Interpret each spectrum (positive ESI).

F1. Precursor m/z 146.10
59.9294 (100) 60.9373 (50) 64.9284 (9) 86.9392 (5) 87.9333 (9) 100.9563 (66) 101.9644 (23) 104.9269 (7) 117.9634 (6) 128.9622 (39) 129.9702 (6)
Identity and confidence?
Likely inorganic or metal-containing ion. Elutes at 17.1 min.

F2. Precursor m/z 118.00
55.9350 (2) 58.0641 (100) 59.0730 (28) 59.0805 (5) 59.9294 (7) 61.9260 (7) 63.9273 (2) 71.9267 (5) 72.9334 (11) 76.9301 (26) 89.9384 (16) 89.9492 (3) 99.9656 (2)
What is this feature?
Likely inorganic or metal-containing ion. A better scan would help confirm this. Elutes at 17.1 min.

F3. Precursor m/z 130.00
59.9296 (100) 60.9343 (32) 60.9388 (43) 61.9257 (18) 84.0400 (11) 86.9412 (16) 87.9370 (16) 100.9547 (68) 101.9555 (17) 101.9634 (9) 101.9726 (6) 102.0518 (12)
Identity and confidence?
Likely inorganic or metal-containing ion. Elutes at 17.1 min.

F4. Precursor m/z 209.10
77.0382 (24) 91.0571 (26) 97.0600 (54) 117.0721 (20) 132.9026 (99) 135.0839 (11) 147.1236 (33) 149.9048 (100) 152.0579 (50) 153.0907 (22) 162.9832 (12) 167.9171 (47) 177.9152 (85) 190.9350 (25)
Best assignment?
Likely inorganic or metal-containing ion. A better scan would help confirm this. The spectrum may be mixed. Elutes at 17.1 min.

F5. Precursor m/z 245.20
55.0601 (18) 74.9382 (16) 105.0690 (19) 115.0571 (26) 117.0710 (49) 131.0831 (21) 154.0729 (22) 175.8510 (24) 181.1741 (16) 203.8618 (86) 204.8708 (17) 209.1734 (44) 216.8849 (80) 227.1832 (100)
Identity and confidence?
Likely inorganic or metal-containing ion. A better scan would help confirm this. Elutes at 17.1 min.

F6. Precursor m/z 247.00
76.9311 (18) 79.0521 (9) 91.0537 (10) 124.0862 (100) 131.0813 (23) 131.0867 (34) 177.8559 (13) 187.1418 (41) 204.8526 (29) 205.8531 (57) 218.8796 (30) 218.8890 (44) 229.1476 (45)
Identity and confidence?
Likely inorganic or metal-containing ion. A better scan would help confirm this. Elutes at 17.1 min.

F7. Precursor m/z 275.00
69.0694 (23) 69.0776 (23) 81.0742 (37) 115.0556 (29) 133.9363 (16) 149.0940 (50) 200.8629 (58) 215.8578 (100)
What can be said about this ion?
Likely inorganic or metal-containing ion. A better scan would help confirm this. Elutes at 17.1 min.

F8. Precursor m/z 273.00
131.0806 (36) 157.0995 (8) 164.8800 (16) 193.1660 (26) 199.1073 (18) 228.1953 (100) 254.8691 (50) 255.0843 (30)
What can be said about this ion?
Likely inorganic or metal-containing ion. A better scan would help confirm this. Elutes at 17.1 min.

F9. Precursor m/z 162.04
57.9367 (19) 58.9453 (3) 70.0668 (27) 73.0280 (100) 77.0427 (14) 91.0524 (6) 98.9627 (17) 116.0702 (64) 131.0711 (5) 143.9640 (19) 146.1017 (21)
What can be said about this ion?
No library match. Formula: undetermined. Low-mass fragments fit 73.0280 C3H5O2+. Elutes at 17.1 min.

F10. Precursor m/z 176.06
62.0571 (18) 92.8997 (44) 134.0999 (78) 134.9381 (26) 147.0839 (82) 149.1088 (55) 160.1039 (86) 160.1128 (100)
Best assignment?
Likely inorganic or metal-containing ion. A better scan would help confirm this. Elutes at 17.1 min.

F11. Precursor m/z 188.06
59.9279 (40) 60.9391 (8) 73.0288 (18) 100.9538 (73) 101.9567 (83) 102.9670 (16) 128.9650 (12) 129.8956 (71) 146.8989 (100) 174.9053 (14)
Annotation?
Likely inorganic or metal-containing ion. Elutes at 17.1 min.

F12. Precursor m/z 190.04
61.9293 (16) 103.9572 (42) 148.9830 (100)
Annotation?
Likely inorganic or metal-containing ion. A better scan would help confirm this. Elutes at 17.1 min.

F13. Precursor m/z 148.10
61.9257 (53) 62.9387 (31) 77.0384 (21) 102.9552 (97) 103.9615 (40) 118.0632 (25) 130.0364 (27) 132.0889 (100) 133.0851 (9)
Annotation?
Likely inorganic or metal-containing ion. A better scan would help confirm this. Elutes at 17.2 min.

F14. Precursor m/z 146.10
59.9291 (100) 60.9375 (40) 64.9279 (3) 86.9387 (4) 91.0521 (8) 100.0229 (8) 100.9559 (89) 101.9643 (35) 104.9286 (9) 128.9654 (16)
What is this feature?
Likely inorganic or metal-containing ion. Elutes at 17.2 min.

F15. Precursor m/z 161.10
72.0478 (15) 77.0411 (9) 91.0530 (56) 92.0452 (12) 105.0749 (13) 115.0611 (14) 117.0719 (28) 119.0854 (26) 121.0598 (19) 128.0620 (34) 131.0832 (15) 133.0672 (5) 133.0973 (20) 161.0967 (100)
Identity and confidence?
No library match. Formula: undetermined. Elutes at 17.2 min.

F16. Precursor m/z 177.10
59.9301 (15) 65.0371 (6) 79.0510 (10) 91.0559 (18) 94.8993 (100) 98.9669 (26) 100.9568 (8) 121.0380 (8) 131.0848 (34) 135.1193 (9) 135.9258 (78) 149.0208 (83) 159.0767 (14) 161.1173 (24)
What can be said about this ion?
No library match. Formula: undetermined. Elutes at 17.2 min.

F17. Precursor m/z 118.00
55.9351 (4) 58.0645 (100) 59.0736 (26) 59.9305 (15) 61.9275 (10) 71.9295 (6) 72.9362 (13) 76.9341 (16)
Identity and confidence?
Likely inorganic or metal-containing ion. A better scan would help confirm this. Elutes at 17.2 min.

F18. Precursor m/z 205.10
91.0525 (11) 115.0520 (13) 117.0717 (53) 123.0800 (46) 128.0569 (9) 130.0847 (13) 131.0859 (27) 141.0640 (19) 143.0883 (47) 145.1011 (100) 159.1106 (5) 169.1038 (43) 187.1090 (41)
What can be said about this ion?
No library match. Formula: undetermined. Low-mass fragments fit 131.0859 C10H11+. Elutes at 17.2 min.

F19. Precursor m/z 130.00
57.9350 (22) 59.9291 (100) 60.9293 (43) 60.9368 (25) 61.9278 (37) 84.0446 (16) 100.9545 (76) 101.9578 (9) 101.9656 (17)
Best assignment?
Likely inorganic or metal-containing ion. Elutes at 17.2 min.

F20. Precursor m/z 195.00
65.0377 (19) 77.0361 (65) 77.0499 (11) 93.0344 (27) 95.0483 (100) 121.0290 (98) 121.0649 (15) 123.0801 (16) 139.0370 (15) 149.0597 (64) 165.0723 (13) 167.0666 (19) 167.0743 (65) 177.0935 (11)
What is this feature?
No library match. Formula: undetermined. Elutes at 17.2 min.

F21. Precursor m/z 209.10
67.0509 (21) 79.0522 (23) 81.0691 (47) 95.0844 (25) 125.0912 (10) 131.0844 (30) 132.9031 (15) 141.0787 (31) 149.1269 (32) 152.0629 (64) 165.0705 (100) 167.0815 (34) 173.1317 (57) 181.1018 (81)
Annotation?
Likely inorganic or metal-containing ion. A better scan would help confirm this. Elutes at 17.2 min.

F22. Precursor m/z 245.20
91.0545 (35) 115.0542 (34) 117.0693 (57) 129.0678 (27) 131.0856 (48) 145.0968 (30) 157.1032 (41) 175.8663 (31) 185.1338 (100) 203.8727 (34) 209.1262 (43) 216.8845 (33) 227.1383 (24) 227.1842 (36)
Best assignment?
Likely inorganic or metal-containing ion. A better scan would help confirm this. Elutes at 17.2 min.

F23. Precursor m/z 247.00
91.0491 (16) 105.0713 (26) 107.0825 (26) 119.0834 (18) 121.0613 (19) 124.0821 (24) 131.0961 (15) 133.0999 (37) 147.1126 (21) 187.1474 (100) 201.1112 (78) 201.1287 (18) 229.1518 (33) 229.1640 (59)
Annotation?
Likely inorganic or metal-containing ion. A better scan would help confirm this. Elutes at 17.2 min.

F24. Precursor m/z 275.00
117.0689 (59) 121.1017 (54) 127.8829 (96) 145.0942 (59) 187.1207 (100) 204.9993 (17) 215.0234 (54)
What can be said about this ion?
Likely inorganic or metal-containing ion. A better scan would help confirm this. Elutes at 17.2 min.

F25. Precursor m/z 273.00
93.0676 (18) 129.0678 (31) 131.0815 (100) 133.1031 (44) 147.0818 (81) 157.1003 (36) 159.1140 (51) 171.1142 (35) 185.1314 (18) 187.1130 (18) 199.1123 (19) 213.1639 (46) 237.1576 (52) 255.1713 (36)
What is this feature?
Likely inorganic or metal-containing ion. A better scan would help confirm this. Elutes at 17.2 min.

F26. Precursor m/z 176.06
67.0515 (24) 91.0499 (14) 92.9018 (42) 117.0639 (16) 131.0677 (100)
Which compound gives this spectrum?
Likely inorganic or metal-containing ion. A better scan would help confirm this. Elutes at 17.2 min.

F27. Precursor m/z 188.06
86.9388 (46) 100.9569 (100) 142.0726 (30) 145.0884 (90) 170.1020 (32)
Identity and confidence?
Likely inorganic or metal-containing ion. A better scan would help confirm this. Elutes at 17.2 min.

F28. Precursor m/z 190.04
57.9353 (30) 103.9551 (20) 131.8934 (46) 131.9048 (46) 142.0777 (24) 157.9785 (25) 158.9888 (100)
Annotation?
Likely inorganic or metal-containing ion. A better scan would help confirm this. Elutes at 17.2 min.

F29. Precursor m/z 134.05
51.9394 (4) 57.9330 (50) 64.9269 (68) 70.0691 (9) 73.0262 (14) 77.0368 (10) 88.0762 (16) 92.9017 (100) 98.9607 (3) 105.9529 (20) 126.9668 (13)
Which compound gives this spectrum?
Likely inorganic or metal-containing ion. Elutes at 17.2 min.

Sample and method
Organism: Mus musculus
Mass spectrometer: ABI Sciex 5600 TripleTOF
Study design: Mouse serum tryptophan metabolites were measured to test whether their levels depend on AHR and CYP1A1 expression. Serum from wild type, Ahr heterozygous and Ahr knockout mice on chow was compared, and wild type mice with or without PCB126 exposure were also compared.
Genotype: Ahr heterozygous (Ahr+/-)
Material: serum
Treatment: none (chow diet)
This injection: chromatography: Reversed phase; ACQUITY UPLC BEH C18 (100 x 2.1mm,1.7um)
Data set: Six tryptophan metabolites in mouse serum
